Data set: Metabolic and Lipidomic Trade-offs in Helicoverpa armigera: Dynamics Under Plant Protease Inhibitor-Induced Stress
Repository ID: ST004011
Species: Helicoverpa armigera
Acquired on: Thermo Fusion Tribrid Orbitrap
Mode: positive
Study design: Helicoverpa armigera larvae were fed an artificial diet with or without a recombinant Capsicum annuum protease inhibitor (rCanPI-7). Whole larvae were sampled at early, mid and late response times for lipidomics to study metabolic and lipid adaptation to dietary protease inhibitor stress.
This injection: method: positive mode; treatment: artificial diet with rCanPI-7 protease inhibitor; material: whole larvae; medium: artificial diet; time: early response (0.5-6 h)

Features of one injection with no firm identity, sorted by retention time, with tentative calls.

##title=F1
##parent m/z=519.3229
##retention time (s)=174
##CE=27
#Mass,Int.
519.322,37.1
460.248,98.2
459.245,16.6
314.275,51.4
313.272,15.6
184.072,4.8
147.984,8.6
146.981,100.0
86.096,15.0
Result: The ion is C24H50NNaO7P+. The selected precursor is its M+1 isotope peak.

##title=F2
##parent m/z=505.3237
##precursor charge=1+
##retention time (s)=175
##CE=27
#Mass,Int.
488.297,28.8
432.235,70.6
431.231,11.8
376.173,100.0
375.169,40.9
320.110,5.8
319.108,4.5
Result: Ion formula probably C29H47NO4P+. The selected precursor is its M+1 isotope peak.

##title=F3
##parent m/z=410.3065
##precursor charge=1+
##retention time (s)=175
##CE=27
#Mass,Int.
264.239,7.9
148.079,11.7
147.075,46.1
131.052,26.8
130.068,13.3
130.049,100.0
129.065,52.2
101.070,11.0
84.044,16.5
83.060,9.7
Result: Ion formula probably C23H41N2O4+. The selected precursor is its M+1 isotope peak. Estimated probability 0.68.

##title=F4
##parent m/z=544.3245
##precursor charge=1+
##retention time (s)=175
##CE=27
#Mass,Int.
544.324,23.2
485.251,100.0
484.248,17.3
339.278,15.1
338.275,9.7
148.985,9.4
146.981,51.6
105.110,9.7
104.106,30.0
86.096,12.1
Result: Neutral losses: C3H9N to 485.251. Fragments with one fitting formula: 104.106 C5H14NO+, 86.096 C5H12N+. Often a marker: 104.106 (choline); isomers are possible. No confident formula. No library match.

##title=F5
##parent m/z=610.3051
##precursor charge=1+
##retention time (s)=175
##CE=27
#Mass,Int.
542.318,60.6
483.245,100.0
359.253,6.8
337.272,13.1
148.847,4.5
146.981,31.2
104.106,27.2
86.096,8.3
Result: Fragments with one fitting formula: 104.106 C5H14NO+, 86.096 C5H12N+. Often a marker: 104.106 (choline); isomers are possible. No confident formula. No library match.

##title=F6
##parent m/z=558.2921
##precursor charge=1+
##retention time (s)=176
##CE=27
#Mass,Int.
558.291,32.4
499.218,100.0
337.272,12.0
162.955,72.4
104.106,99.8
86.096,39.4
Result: Likely the lipid LPC 18:2 (C26H50NO7P, [M+K]+). A better scan would help confirm this. Estimated probability 0.75.
Peak assignments: 86.096: C5H12N+ | 104.106: C5H14NO+ | 162.955: C2H5KO4P+ | 337.272: C21H37O3+ | 499.218: C23H41KO7P+ (C3H9N lost) | 558.291: C26H50KNO7P+ (precursor)

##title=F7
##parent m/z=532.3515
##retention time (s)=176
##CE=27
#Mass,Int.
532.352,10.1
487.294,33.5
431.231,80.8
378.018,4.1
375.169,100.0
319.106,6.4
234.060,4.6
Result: Formula candidates: C31H51NO4P+ (score 0.68, explains 74%). The first would be C31H50NO4P as [M+H]+. If C31H51NO4P+: fragment formulas: 487.294 C29H44O4P+, 431.231 C25H36O4P+, 375.169 C21H28O4P+, 319.106 C17H20O4P+. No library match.

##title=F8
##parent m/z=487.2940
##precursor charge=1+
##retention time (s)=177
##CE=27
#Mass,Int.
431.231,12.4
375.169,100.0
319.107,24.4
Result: [M+H]+ of C29H43O4P; best candidate, uncertain: CC(C)(C)c1cc2c(c(C(C)(C)C)c1)OP(=O)(O)Oc1c(cc(C(C)(C)C)cc1C(C)(C)C)C2. Class: Organic phosphoric acids and derivatives. Estimated probability 0.54.
Possible structures for C29H43O4P [M+H]+ (probability): CC(C)(C)c1cc2c(c(C(C)(C)C)c1)OP(=O)(O)Oc1c(cc(C(C)(C)C)cc1C(C)(C)C)C2, p=54% | CC(C)(C)c1ccc2c(C(C)(C)C)c1Cc1c(C(C)(C)C)ccc(c1C(C)(C)C)OP(=O)(O)O2, p=4% | COP1(=O)Oc2c(cc(C(C)(C)C)cc2C(C)(C)C)-c2cc(C(C)(C)C)cc(C(C)(C)C)c2O1, p=4% | CC(C)(C)c1cc2c(c(C(C)(C)C)c1)Cc1c(cc(C(C)(C)C)cc1C(C)(C)C)OP(=O)(O)O2, p=4% | none of these, p=34%
Peak assignments: 319.107: C17H20O4P+ | 375.169: C21H28O4P+ | 431.231: C25H36O4P+ (C4H8 lost)
